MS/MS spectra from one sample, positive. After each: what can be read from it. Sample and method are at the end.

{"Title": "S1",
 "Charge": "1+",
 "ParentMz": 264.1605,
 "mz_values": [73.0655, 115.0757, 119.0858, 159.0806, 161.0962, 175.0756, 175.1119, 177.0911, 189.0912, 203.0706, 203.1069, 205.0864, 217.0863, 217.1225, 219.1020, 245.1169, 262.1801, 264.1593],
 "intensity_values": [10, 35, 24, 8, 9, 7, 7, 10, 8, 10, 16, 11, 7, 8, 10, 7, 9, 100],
 "annotation": ["C4H9O+", "C6H11O2+", "C9H11+", "C11H11O+", "C11H13O+", "C11H11O2+", "C12H15O+", "C11H13O2+", "C12H13O2+", "", "C13H15O2+", "C12H13O3+", "", "C14H17O2+", "C13H15O3+", "", "", "C15H22NO3+ precursor"]}
-> Likely formula C15H18O3 ([M+NH4]+, ion C15H22NO3+). Confidence 0.82. Eluted at 310 s.

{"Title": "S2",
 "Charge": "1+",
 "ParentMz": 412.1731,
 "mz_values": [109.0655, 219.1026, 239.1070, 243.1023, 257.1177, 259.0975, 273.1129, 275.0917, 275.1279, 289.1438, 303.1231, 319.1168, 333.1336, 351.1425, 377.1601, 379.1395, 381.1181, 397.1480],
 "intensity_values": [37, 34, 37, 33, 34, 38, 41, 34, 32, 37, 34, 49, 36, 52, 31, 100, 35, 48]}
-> Small ions: 109.0655 C7H9O+. Candidate ion formulas, none certain: C18H26N3O8+ 0.37. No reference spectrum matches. Eluted at 322 s.

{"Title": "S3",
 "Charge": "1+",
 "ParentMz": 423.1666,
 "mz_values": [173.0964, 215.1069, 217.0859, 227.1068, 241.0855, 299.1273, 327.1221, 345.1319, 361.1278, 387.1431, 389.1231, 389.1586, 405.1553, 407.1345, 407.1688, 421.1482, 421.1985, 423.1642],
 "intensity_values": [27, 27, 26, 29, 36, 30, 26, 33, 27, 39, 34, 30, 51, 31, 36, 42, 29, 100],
 "annotation": ["C12H13O+", "C14H15O2+", "C13H13O3+", "C15H15O2+", "C15H13O3+", "C18H19O4+", "C19H19O5+", "", "C19H21O7+", "C21H23O7+", "C20H21O8+", "", "C21H25O8+", "C20H23O9+", "", "", "", "C21H27O9+ precursor"]}
-> Best ion formula, uncertain: C21H27O9+. Confidence 0.89. Eluted at 314 s.

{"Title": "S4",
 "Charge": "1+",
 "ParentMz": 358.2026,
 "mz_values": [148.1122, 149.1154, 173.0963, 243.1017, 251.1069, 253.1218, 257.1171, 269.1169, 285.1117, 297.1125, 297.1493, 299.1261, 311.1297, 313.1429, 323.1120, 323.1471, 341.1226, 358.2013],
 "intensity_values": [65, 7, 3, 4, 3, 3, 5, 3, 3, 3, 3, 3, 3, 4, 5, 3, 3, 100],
 "annotation": ["C10H14N+", "", "C12H13O+", "C15H15O3+", "", "C17H17O2+", "C16H17O3+", "C17H17O3+", "C17H17O4+", "", "C19H21O3+", "", "", "C19H21O4+", "", "", "", "C21H28NO4+ precursor"]}
-> Best ion formula, uncertain: C21H28NO4+. Confidence 0.83. Eluted at 315 s.

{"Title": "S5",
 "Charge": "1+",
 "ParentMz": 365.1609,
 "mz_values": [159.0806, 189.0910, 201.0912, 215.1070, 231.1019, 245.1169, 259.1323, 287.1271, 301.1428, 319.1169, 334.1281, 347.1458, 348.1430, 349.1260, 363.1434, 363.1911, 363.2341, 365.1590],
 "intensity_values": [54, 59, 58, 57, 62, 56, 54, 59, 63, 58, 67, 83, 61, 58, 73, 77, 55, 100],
 "annotation": ["C11H11O+", "C12H13O2+", "C13H13O2+", "C14H15O2+", "C14H15O3+", "C15H17O3+", "C16H19O3+", "", "C18H21O4+", "", "", "", "", "", "", "", "", "C19H25O7+ precursor"]}
-> Ion formula C19H25O7+; adduct and structure open. Confidence 0.94. Eluted at 309 s.

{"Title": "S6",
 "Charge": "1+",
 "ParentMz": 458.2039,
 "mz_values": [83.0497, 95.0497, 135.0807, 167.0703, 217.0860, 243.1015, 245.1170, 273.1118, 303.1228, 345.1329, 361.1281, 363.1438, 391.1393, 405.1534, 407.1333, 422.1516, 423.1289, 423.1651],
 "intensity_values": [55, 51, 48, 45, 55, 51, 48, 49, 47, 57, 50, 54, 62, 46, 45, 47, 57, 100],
 "annotation": ["C5H7O+", "C6H7O+", "C9H11O+", "C9H11O3+", "C13H13O3+", "C15H15O3+", "C15H17O3+", "", "", "C19H21O6+", "C19H21O7+", "C19H23O7+", "C20H23O8+", "", "", "", "", "C21H27O9+"]}
-> Best ion formula, uncertain: C21H32NO10+. Confidence 0.67. Eluted at 323 s.

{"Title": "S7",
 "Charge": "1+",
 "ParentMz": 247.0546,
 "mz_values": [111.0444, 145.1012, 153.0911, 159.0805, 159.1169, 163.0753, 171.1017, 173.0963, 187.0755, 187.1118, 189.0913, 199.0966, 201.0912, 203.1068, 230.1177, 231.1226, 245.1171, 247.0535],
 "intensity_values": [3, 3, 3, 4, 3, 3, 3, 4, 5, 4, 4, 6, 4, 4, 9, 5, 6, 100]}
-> No confident formula. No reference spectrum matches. Eluted at 313 s.

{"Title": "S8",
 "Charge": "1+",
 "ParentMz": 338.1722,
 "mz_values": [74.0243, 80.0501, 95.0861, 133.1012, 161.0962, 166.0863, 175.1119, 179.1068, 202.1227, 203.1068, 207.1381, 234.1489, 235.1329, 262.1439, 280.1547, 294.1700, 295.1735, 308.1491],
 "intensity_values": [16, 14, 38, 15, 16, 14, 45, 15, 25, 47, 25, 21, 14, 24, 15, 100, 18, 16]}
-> Candidate ion formulas, none certain: C16H24N3O5+ 0.51. The first would be C16H23N3O5 as [M+H]+. Under C16H24N3O5+: peaks explained: 280.1547 C15H22NO4+, 262.1439 C15H20NO3+, 235.1329 C14H19O3+, 234.1489 C14H20NO2+, 207.1381 C13H19O2+, 203.1068 C13H15O2+, 202.1227 C13H16NO+, 179.1068 C11H15O2+, 175.1119 C12H15O+, 166.0863 C9H12NO2+, 161.0962 C11H13O+, 133.1012 C10H13+, 95.0861 C7H11+, 80.0501 C5H6N+, 74.0243 C2H4NO2+. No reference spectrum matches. Eluted at 317 s.

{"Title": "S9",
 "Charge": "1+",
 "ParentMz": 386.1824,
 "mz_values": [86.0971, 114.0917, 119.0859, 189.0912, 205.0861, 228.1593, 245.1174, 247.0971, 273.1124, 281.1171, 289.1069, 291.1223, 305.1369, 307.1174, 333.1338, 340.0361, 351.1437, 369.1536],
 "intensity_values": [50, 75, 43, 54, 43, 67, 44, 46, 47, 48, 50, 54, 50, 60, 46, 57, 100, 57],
 "annotation": ["", "", "C9H11+", "C12H13O2+", "C12H13O3+", "C12H22NO3+", "C15H17O3+", "", "C16H17O4+", "", "C16H17O5+", "C16H19O5+", "", "C16H19O6+", "C18H21O6+", "", "C18H23O7+", "C18H25O8+"]}
-> Best ion formula, uncertain: C18H28NO8+. Confidence 0.83. Eluted at 313 s.

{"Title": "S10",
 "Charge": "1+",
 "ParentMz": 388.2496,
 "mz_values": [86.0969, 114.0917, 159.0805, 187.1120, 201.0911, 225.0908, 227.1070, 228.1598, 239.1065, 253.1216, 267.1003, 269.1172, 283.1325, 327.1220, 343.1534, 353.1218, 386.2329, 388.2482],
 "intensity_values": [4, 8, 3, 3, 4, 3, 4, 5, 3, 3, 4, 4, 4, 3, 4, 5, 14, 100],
 "annotation": ["C5H12N+", "C6H12NO+", "C11H11O+", "C13H15O+", "C13H13O2+", "", "C15H15O2+", "C12H22NO3+", "", "", "", "", "", "", "", "", "", "C23H34NO4+ precursor"]}
-> Best ion formula, uncertain: C23H34NO4+. Confidence 0.81. Eluted at 313 s.

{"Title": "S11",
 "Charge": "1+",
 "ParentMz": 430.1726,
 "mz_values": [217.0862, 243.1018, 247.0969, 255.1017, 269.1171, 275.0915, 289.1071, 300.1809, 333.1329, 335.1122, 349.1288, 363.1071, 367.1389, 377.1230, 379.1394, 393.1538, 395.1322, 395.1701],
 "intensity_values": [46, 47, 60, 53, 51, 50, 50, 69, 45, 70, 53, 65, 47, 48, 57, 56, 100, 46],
 "annotation": ["C13H13O3+", "", "C14H15O4+", "C16H15O3+", "C17H17O3+", "", "C16H17O5+", "C15H26NO5+", "C18H21O6+", "C17H19O7+", "C18H21O7+", "C18H19O8+", "C18H23O8+", "C19H21O8+", "", "", "", ""]}
-> Best ion formula, uncertain: C19H28NO10+. Confidence 0.57. Eluted at 324 s.

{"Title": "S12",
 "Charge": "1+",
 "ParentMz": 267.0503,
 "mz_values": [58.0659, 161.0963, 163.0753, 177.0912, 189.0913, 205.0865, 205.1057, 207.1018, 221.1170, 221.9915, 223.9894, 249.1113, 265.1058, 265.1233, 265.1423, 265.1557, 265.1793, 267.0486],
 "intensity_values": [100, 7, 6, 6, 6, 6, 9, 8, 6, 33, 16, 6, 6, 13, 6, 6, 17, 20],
 "annotation": ["C3H8N+", "", "", "", "", "", "", "", "", "C10H9BrN+", "", "", "", "", "", "", "", "C12H16BrN2+ precursor"]}
-> Tentatively 5-Bromo-DMT, CN(C)CCc1c[nH]c2ccc(Br)cc12 or a related isomer (C12H15BrN2, [M+H]+). Class: Indoles and derivatives. Confidence 0.50. Eluted at 321 s.
Candidates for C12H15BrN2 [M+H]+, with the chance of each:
5-Bromo-DMT, CN(C)CCc1c[nH]c2ccc(Br)cc12 0.35
2-(6-bromo-1H-indol-3-yl)-N,N-dimethylethanamine, CN(C)CCc1c[nH]c2cc(Br)ccc12 0.05
other 0.60

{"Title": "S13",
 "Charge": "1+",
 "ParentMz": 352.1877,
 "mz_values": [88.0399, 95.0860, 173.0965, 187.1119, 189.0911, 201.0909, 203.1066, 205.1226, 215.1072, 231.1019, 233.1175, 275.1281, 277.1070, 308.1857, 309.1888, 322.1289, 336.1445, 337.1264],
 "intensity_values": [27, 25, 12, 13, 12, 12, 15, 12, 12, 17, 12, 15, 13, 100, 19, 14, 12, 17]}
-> Small ions: 95.0860 C7H11+, 88.0399 C3H6NO2+. Candidate ion formulas, none certain: C17H26N3O5+ 0.30. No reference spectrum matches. Eluted at 323 s.

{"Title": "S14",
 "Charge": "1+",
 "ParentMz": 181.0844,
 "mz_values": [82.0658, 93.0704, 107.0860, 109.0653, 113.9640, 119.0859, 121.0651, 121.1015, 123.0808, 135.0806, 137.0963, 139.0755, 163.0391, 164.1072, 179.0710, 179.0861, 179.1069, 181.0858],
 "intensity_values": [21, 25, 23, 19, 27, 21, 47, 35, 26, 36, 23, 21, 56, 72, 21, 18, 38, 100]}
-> Small ions: 121.1015 C9H13+, 119.0859 C9H11+, 109.0653 C7H9O+. No confident formula. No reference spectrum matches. Eluted at 311 s.

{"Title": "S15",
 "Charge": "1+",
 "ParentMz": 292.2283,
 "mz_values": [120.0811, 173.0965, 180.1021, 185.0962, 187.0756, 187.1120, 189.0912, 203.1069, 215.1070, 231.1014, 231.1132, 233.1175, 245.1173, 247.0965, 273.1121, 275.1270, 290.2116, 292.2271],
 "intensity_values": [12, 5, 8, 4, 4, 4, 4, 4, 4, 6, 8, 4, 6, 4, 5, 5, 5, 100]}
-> Ion formula C18H30NO2+; adduct and structure open. Eluted at 319 s.

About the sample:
Listed for the study as a whole: Synechococcus, environmental samples
Instrument: Q Exactive HF-X
Preparation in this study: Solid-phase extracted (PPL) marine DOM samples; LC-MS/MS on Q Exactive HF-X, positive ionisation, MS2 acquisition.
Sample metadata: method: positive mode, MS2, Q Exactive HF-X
Study: DOM Interlab-LCMS 2021 - lab 18
